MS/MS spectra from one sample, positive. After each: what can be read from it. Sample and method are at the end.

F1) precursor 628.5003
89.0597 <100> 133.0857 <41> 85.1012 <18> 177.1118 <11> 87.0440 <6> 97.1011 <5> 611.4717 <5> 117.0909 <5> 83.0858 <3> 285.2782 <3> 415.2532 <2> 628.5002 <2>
[M+NH4]+ of C32H66O10; a weak lead is CCCCCCCCCCCCCCOCCOCCOCCOCCOCCOCCOCCOCCOCCO or something close to it. Confidence 0.52. tR 7.2 min.
Peaks: m/z 85.1012 C6H13+ | m/z 87.0440 C4H7O2+ | m/z 89.0597 C4H9O2+ | m/z 97.1011 C7H13+ | m/z 117.0909 C6H13O2+ | m/z 133.0857 C6H13O3+ | m/z 177.1118 C8H17O4+ | m/z 611.4717 C32H67O10+ | m/z 628.5002 C32H70NO10+ (precursor)

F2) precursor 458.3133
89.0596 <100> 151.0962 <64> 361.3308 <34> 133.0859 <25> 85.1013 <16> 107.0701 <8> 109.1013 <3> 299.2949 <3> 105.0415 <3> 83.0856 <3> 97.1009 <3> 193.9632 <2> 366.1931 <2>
[M+NH4]+ of C21H44O7S; probably 2-[2-(2-pentadecoxyethoxy)ethoxy]ethyl hydrogen sulfate, CCCCCCCCCCCCCCCOCCOCCOCCOS(=O)(=O)O or a near isomer. Class: Organic sulfuric acids and derivatives. Confidence 0.70. tR 7.2 min.
Peaks: m/z 85.1013 C6H13+ | m/z 89.0596 C4H9O2+ | m/z 107.0701 C4H11O3+ | m/z 133.0859 C6H13O3+ | m/z 151.0962 C6H15O4+ | m/z 361.3308 C21H45O4+
Structure candidates for C21H44O7S [M+NH4]+, most likely first: 70% 2-[2-(2-pentadecoxyethoxy)ethoxy]ethyl hydrogen sulfate, CCCCCCCCCCCCCCCOCCOCCOCCOS(=O)(=O)O | 30% other

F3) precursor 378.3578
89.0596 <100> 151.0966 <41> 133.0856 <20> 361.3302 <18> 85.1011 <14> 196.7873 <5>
[M+NH4]+ of C21H44O4; a weak lead is 2-[2-(2-pentadecoxyethoxy)ethoxy]ethanol, CCCCCCCCCCCCCCCOCCOCCOCCO or something close to it. Class: Organooxygen compounds. Confidence 0.66. tR 7.2 min.
Peaks: m/z 85.1011 C6H13+ | m/z 151.0966 C6H15O4+ | m/z 361.3302 C21H45O4+
Structure candidates for C21H44O4 [M+NH4]+, most likely first: 66% 2-[2-(2-pentadecoxyethoxy)ethoxy]ethanol, CCCCCCCCCCCCCCCOCCOCCOCCO | 34% other

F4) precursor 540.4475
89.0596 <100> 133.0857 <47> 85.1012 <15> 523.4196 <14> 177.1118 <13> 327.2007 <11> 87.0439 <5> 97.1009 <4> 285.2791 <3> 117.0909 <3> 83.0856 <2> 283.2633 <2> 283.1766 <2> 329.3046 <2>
[M+NH4]+ of C28H58O8; a weak lead is CCCCCCCCCCCCCCOCCOCCOCCOCCOCCOCCOCCO or something close to it. Class: Organooxygen compounds. Confidence 0.59. tR 7.2 min.
Peaks: m/z 85.1012 C6H13+ | m/z 87.0439 C4H7O2+ | m/z 327.2007 C14H31O8+ | m/z 523.4196 C28H59O8+
Structure candidates for C28H58O8 [M+NH4]+, most likely first: 59% CCCCCCCCCCCCCCOCCOCCOCCOCCOCCOCCOCCO | 41% other

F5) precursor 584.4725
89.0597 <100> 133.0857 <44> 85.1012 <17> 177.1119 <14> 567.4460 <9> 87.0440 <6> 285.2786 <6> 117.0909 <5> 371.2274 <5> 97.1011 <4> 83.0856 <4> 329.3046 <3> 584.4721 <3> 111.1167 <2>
[M+NH4]+ of C30H62O9; a weak lead is CCCCCCCCCCCCCCOCCOCCOCCOCCOCCOCCOCCOCCO or something close to it. Class: Organooxygen compounds. Confidence 0.65. tR 7.2 min.
Peaks: m/z 85.1012 C6H13+ | m/z 87.0440 C4H7O2+ | m/z 89.0597 C4H9O2+ | m/z 97.1011 C7H13+ | m/z 117.0909 C6H13O2+ | m/z 133.0857 C6H13O3+ | m/z 177.1119 C8H17O4+ | m/z 285.2786 C18H37O2+ | m/z 371.2274 C16H35O9+ | m/z 567.4460 C30H63O9+ | m/z 584.4721 C30H66NO9+ (precursor)
Structure candidates for C30H62O9 [M+NH4]+, most likely first: 65% CCCCCCCCCCCCCCOCCOCCOCCOCCOCCOCCOCCOCCO | 35% other

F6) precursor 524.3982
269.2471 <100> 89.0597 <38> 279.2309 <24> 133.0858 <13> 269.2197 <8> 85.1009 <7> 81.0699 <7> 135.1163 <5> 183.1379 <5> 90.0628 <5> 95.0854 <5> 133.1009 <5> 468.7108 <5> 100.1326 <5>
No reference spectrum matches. Candidate ion formulas, none certain: C27H58NO6S+ (score 0.10, explains 73%). Low-mass fragments fit 135.1163 C10H15+, 133.0858 C6H13O3+, 95.0854 C7H11+, 89.0597 C4H9O2+, 85.1009 C6H13+, 81.0699 C6H9+. Possible markers: 89.0597 (polyethylene glycol unit). tR 7.3 min.

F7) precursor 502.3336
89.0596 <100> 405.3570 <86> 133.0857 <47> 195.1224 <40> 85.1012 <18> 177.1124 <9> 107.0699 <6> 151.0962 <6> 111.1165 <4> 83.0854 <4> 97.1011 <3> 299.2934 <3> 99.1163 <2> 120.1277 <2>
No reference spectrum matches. Candidate ion formulas, none certain: C24H49NNaO8+ (score 0.31, explains 93%). Low-mass fragments fit 133.0857 C6H13O3+, 107.0699 C4H11O3+, 89.0596 C4H9O2+, 85.1012 C6H13+. Possible markers: 133.0857 (polyethylene glycol unit), 89.0596 (polyethylene glycol unit). tR 7.3 min.

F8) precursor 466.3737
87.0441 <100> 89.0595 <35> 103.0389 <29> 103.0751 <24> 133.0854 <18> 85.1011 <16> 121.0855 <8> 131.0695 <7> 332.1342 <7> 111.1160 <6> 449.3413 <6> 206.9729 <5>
Likely formula C24H48O7 ([M+NH4]+, ion C24H52NO7+). Confidence 0.87. tR 7.3 min.
Peaks: m/z 85.1011 C6H13+ | m/z 87.0441 C4H7O2+ | m/z 103.0389 C4H7O3+ | m/z 103.0751 C5H11O2+ | m/z 111.1160 C8H15+ | m/z 121.0855 C5H13O3+ | m/z 131.0695 C6H11O3+
Structure candidates for C24H48O7 [M+NH4]+, most likely first: 30% CCCCCCCCCCCCOCCOCCOCCOCCOCCOC(C)=O | 13% CCCCCCCCCCCCCCOCCOCCOCCOCCOCC(=O)O | 3% CCCCCCCCCCCCCCOC(=O)COCCOCCOCCOCCO (in silico) | 54% other

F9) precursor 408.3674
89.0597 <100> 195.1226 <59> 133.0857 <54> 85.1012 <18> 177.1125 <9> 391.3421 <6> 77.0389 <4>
[M+NH4]+ of C22H46O5; a weak lead is 2-[2-[2-(2-tetradecoxyethoxy)ethoxy]ethoxy]ethanol, CCCCCCCCCCCCCCOCCOCCOCCOCCO or something close to it. Confidence 0.63. tR 7.3 min.
Peaks: m/z 77.0389 C6H5+ | m/z 85.1012 C6H13+ | m/z 195.1226 C8H19O5+ | m/z 391.3421 C22H47O5+
Structure candidates for C22H46O5 [M+NH4]+, most likely first: 63% 2-[2-[2-(2-tetradecoxyethoxy)ethoxy]ethoxy]ethanol, CCCCCCCCCCCCCCOCCOCCOCCOCCO | 37% other

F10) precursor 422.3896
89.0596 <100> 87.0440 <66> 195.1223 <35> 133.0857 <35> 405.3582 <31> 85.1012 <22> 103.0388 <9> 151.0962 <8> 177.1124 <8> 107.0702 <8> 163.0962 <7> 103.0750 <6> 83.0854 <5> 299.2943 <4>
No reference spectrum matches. No confident formula. Low-mass fragments fit 133.0857 C6H13O3+, 107.0702 C4H11O3+, 103.0750 C5H11O2+, 103.0388 C4H7O3+, 89.0596 C4H9O2+, 87.0440 C4H7O2+, 85.1012 C6H13+, 83.0854 C6H11+. Possible markers: 133.0857 (polyethylene glycol unit), 89.0596 (polyethylene glycol unit). tR 7.3 min.

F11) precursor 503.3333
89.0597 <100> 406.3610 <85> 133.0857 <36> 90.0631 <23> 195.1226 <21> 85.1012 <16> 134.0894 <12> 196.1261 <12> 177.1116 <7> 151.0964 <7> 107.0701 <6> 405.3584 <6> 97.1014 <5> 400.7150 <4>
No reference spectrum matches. No confident formula. Low-mass fragments fit 151.0964 C6H15O4+, 133.0857 C6H13O3+, 107.0701 C4H11O3+, 97.1014 C7H13+, 89.0597 C4H9O2+, 85.1012 C6H13+. Possible markers: 133.0857 (polyethylene glycol unit), 89.0597 (polyethylene glycol unit). tR 7.3 min.

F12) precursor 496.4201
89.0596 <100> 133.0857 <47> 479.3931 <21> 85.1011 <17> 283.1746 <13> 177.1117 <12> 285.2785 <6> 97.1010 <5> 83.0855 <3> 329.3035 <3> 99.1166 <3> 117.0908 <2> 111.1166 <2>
[M+NH4]+ of C26H54O7; a weak lead is 3,6,9,12,15,18-Hexaoxadotriacontan-1-ol, CCCCCCCCCCCCCCOCCOCCOCCOCCOCCOCCO or something close to it. Confidence 0.59. tR 7.3 min.
Peaks: m/z 85.1011 C6H13+ | m/z 97.1010 C7H13+ | m/z 283.1746 C12H27O7+ | m/z 479.3931 C26H55O7+
Structure candidates for C26H54O7 [M+NH4]+, most likely first: 59% 3,6,9,12,15,18-Hexaoxadotriacontan-1-ol, CCCCCCCCCCCCCCOCCOCCOCCOCCOCCOCCO | 41% other

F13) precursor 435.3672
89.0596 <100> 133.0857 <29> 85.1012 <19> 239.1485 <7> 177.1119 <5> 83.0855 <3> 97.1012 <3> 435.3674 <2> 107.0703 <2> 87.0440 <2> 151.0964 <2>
[M+H]+ of C24H50O6; a weak lead is CCCCCCCCCCCCCCOCCOCCOCCOCCOCCO or something close to it. Class: Organooxygen compounds. Confidence 0.57. tR 7.3 min.
Peaks: m/z 85.1012 C6H13+ | m/z 239.1485 C10H23O6+ | m/z 435.3674 C24H51O6+ (precursor)
Structure candidates for C24H50O6 [M+H]+, most likely first: 57% CCCCCCCCCCCCCCOCCOCCOCCOCCOCCO | 43% other

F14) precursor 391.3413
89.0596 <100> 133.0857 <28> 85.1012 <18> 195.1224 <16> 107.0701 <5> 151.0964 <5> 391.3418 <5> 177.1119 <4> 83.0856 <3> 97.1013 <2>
[M+H]+ of C22H46O5; probably 2-[2-[2-(2-tetradecoxyethoxy)ethoxy]ethoxy]ethanol, CCCCCCCCCCCCCCOCCOCCOCCOCCO or a near isomer. Confidence 0.71. tR 7.3 min.
Peaks: m/z 85.1012 C6H13+ | m/z 107.0701 C4H11O3+ | m/z 151.0964 C6H15O4+ | m/z 195.1224 C8H19O5+ | m/z 391.3418 C22H47O5+ (precursor)
Structure candidates for C22H46O5 [M+H]+, most likely first: 71% 2-[2-[2-(2-tetradecoxyethoxy)ethoxy]ethoxy]ethanol, CCCCCCCCCCCCCCOCCOCCOCCOCCO | 29% other

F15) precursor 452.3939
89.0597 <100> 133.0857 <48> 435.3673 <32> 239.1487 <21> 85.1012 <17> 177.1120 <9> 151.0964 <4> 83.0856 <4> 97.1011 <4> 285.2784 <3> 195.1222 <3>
[M+NH4]+ of C24H50O6; probably CCCCCCCCCCCCCCOCCOCCOCCOCCOCCO or a near isomer. Class: Organooxygen compounds. Confidence 0.73. tR 7.3 min.
Peaks: m/z 85.1012 C6H13+ | m/z 239.1487 C10H23O6+ | m/z 435.3673 C24H51O6+
Structure candidates for C24H50O6 [M+NH4]+, most likely first: 73% CCCCCCCCCCCCCCOCCOCCOCCOCCOCCO | 27% other

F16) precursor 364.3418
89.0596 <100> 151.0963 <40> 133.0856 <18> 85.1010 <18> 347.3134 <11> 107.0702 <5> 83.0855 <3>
[M+NH4]+ of C20H42O4; a weak lead is 2-[2-(2-tetradecoxyethoxy)ethoxy]ethanol, CCCCCCCCCCCCCCOCCOCCOCCO or something close to it. Confidence 0.61. tR 7.3 min.
Peaks: m/z 85.1010 C6H13+ | m/z 107.0702 C4H11O3+ | m/z 151.0963 C6H15O4+
Structure candidates for C20H42O4 [M+NH4]+, most likely first: 61% 2-[2-(2-tetradecoxyethoxy)ethoxy]ethanol, CCCCCCCCCCCCCCOCCOCCOCCO | 39% other

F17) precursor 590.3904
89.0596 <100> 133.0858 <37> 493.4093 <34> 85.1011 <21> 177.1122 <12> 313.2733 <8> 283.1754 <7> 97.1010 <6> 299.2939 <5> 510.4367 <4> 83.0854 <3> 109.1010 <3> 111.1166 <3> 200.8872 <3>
Ion formula probably C30H56NO10+. tR 7.4 min.
Peaks: m/z 85.1011 C6H13+ | m/z 89.0596 C4H9O2+ | m/z 97.1010 C7H13+ | m/z 133.0858 C6H13O3+ | m/z 177.1122 C8H17O4+ | m/z 283.1754 C12H27O7+ | m/z 299.2939 C19H39O2+ | m/z 313.2733 C19H37O3+

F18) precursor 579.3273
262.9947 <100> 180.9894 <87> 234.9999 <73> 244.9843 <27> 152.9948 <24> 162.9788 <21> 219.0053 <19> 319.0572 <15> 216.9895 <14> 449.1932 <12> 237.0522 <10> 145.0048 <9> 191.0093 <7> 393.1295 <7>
Likely formula C28H51O10P ([M+H]+, ion C28H52O10P+). Confidence 0.86. tR 7.4 min.
Peaks: m/z 145.0048 C5H6O3P+ | m/z 152.9948 C3H6O5P+ | m/z 162.9788 C4H4O5P+ | m/z 180.9894 C4H6O6P+ | m/z 191.0093 C6H8O5P+ | m/z 216.9895 C7H6O6P+ | m/z 219.0053 C7H8O6P+ | m/z 234.9999 C7H8O7P+ | m/z 237.0522 C8H14O6P+ | m/z 244.9843 C8H6O7P+ | m/z 262.9947 C8H8O8P+ | m/z 393.1295 C16H26O9P+ | m/z 449.1932 C20H34O9P+
Structure candidates for C28H51O10P [M+H]+, most likely first: 18% CCCCOC(=O)CC(C(=O)OCCCC)P(=O)(OCCCC)C(CC(=O)OCCCC)C(=O)OCCCC (in silico) | 82% other

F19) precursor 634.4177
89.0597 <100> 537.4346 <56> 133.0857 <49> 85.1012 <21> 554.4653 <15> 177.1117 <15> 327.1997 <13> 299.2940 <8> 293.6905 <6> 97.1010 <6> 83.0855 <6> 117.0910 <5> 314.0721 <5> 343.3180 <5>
Likely formula C29H60O11S ([M+NH4]+, ion C29H64NO11S+). Confidence 0.85. tR 7.4 min.
Peaks: m/z 83.0855 C6H11+ | m/z 85.1012 C6H13+ | m/z 89.0597 C4H9O2+ | m/z 97.1010 C7H13+ | m/z 117.0910 C6H13O2+ | m/z 133.0857 C6H13O3+ | m/z 177.1117 C8H17O4+ | m/z 299.2940 C19H39O2+ | m/z 537.4346 C29H61O8+
Structure candidates for C29H60O11S [M+NH4]+, most likely first: 15% CCCCCCCCCCCCCCCOCCOCCOCCOCCOCCOCCOCCOS(=O)(=O)O (in silico) | 85% other

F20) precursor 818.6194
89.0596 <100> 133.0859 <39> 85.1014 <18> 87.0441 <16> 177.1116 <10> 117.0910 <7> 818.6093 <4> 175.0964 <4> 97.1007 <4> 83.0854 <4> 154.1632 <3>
[M+NH4]+ of C41H84O14; a weak lead is CCCCCCCCCCCCCCCOCCOCCOCCOCCOCCOCCOCCOCCOCCOCCOCCOCCOCCO or something close to it. Confidence 0.50. tR 7.4 min.
Peaks: m/z 85.1014 C6H13+ | m/z 87.0441 C4H7O2+ | m/z 89.0596 C4H9O2+ | m/z 97.1007 C7H13+ | m/z 117.0910 C6H13O2+ | m/z 133.0859 C6H13O3+ | m/z 175.0964 C8H15O4+ | m/z 177.1116 C8H17O4+ | m/z 818.6093 C41H88NO14+ (precursor)
Structure candidates for C41H84O14 [M+NH4]+, most likely first: 50% CCCCCCCCCCCCCCCOCCOCCOCCOCCOCCOCCOCCOCCOCCOCCOCCOCCOCCO | 50% other

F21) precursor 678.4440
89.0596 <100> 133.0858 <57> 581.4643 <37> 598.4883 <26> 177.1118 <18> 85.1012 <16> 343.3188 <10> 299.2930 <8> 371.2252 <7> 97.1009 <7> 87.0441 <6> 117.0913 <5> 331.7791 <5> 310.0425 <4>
Likely formula C31H64O12S ([M+NH4]+, ion C31H68NO12S+). Confidence 0.76. tR 7.4 min.
Peaks: m/z 85.1012 C6H13+ | m/z 87.0441 C4H7O2+ | m/z 89.0596 C4H9O2+ | m/z 97.1009 C7H13+ | m/z 117.0913 C6H13O2+ | m/z 133.0858 C6H13O3+ | m/z 177.1118 C8H17O4+ | m/z 299.2930 C19H39O2+ | m/z 310.0425 C6H16NO11S+ | m/z 371.2252 C20H35O4S+
Structure candidates for C31H64O12S [M+NH4]+, most likely first: 17% CCCCCCCCCCCCCCCOCCOCCOCCOCCOCCOCCOCCOCCOS(=O)(=O)O (in silico) | 83% other

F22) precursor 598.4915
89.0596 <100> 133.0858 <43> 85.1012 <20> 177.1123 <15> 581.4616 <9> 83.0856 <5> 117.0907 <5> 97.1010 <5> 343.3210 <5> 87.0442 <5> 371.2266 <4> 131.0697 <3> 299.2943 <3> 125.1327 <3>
[M+NH4]+ of C31H64O9; a weak lead is CCCCCCCCCCCCCCCOCCOCCOCCOCCOCCOCCOCCOCCO or something close to it. Class: Organooxygen compounds. Confidence 0.68. tR 7.4 min.
Peaks: m/z 83.0856 C6H11+ | m/z 85.1012 C6H13+ | m/z 87.0442 C4H7O2+ | m/z 97.1010 C7H13+ | m/z 117.0907 C6H13O2+ | m/z 581.4616 C31H65O9+
Structure candidates for C31H64O9 [M+NH4]+, most likely first: 68% CCCCCCCCCCCCCCCOCCOCCOCCOCCOCCOCCOCCOCCO | 32% other

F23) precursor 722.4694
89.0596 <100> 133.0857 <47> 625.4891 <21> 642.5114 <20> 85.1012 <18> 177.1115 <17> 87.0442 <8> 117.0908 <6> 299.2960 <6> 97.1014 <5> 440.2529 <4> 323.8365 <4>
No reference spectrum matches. No confident formula. Precursor loses SO3 to 642.5114. Low-mass fragments fit 133.0857 C6H13O3+, 117.0908 C6H13O2+, 89.0596 C4H9O2+, 87.0442 C4H7O2+, 85.1012 C6H13+. Possible markers: 133.0857 (polyethylene glycol unit), 89.0596 (polyethylene glycol unit). tR 7.4 min.

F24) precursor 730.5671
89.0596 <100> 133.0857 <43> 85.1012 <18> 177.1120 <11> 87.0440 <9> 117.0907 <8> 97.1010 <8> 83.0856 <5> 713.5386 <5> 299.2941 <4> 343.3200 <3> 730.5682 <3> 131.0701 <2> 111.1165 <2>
[M+NH4]+ of C37H76O12; a weak lead is CCCCCCCCCCCCCCCOCCOCCOCCOCCOCCOCCOCCOCCOCCOCCOCCO or something close to it. Class: Organooxygen compounds. Confidence 0.52. tR 7.5 min.
Peaks: m/z 83.0856 C6H11+ | m/z 85.1012 C6H13+ | m/z 87.0440 C4H7O2+ | m/z 89.0596 C4H9O2+ | m/z 97.1010 C7H13+ | m/z 117.0907 C6H13O2+ | m/z 133.0857 C6H13O3+ | m/z 177.1120 C8H17O4+ | m/z 299.2941 C19H39O2+ | m/z 713.5386 C37H77O12+ | m/z 730.5682 C37H80NO12+ (precursor)
Structure candidates for C37H76O12 [M+NH4]+, most likely first: 41% CCCCCCCCCCCCCCCOCCOCCOCCOCCOCCOCCOCCOCCOCCOCCOCCO | 59% other

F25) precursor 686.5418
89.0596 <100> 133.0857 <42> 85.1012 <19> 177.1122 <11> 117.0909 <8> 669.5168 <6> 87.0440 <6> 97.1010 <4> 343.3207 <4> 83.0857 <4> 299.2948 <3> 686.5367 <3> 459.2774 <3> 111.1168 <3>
[M+NH4]+ of C35H72O11; a weak lead is CCCCCCCCCCCCCCCOCCOCCOCCOCCOCCOCCOCCOCCOCCOCCO or something close to it. Class: Organooxygen compounds. Confidence 0.63. tR 7.5 min.
Peaks: m/z 85.1012 C6H13+ | m/z 87.0440 C4H7O2+ | m/z 89.0596 C4H9O2+ | m/z 97.1010 C7H13+ | m/z 117.0909 C6H13O2+ | m/z 133.0857 C6H13O3+ | m/z 177.1122 C8H17O4+ | m/z 343.3207 C21H43O3+ | m/z 669.5168 C35H73O11+ | m/z 686.5367 C35H76NO11+ (precursor)
Structure candidates for C35H72O11 [M+NH4]+, most likely first: 63% CCCCCCCCCCCCCCCOCCOCCOCCOCCOCCOCCOCCOCCOCCOCCO | 37% other

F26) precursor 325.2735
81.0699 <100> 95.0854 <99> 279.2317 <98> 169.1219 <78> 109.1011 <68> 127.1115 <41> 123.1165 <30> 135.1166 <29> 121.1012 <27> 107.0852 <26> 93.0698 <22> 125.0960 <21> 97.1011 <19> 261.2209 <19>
Likely formula C20H36O3 ([M+H]+, ion C20H37O3+). Confidence 0.88. tR 7.5 min.
Peaks: m/z 81.0699 C6H9+ | m/z 93.0698 C7H9+ | m/z 95.0854 C7H11+ | m/z 97.1011 C7H13+ | m/z 107.0852 C8H11+ | m/z 109.1011 C8H13+ | m/z 121.1012 C9H13+ | m/z 123.1165 C9H15+ | m/z 125.0960 C8H13O+ | m/z 127.1115 C8H15O+ | m/z 135.1166 C10H15+ | m/z 169.1219 C10H17O2+ | m/z 261.2209 C18H29O+ | m/z 279.2317 C18H31O2+

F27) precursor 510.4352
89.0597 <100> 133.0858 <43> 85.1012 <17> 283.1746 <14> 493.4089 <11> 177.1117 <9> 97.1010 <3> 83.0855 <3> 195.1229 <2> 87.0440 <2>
[M+NH4]+ of C27H56O7; a weak lead is CCCCCCCCCCCCCCCOCCOCCOCCOCCOCCOCCO or something close to it. Class: Organooxygen compounds. Confidence 0.50. tR 7.6 min.
Peaks: m/z 85.1012 C6H13+ | m/z 283.1746 C12H27O7+ | m/z 493.4089 C27H57O7+
Structure candidates for C27H56O7 [M+NH4]+, most likely first: 50% CCCCCCCCCCCCCCCOCCOCCOCCOCCOCCOCCO | 50% other

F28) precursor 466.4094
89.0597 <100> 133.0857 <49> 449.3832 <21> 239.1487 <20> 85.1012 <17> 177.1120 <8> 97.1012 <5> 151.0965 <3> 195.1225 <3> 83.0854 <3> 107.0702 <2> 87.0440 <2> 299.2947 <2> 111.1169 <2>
[M+NH4]+ of C25H52O6; a weak lead is CCCCCCCCCCCCCCCOCCOCCOCCOCCOCCO or something close to it. Class: Organooxygen compounds. Confidence 0.54. tR 7.6 min.
Peaks: m/z 85.1012 C6H13+ | m/z 97.1012 C7H13+ | m/z 239.1487 C10H23O6+ | m/z 449.3832 C25H53O6+
Structure candidates for C25H52O6 [M+NH4]+, most likely first: 54% CCCCCCCCCCCCCCCOCCOCCOCCOCCOCCO | 46% other

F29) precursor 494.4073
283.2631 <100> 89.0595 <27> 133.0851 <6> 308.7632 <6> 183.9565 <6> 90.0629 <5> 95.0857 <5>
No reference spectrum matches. No confident formula. Low-mass fragments fit 95.0857 C7H11+, 89.0595 C4H9O2+. Possible markers: 89.0595 (polyethylene glycol unit). tR 7.6 min.

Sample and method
Organism listed for the study: Homo sapiens
MS platform: Q Exactive
Study design: Surface swabs from homes were collected with ethanol-moistened swabs and extracted with ethanol to characterise the chemistry of the indoor human habitat. Runs are swab samples from surfaces plus solvent blanks.
Preparation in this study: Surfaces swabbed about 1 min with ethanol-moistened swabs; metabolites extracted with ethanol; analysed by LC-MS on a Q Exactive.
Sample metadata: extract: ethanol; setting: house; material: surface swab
Dataset: Homechem LCMS data
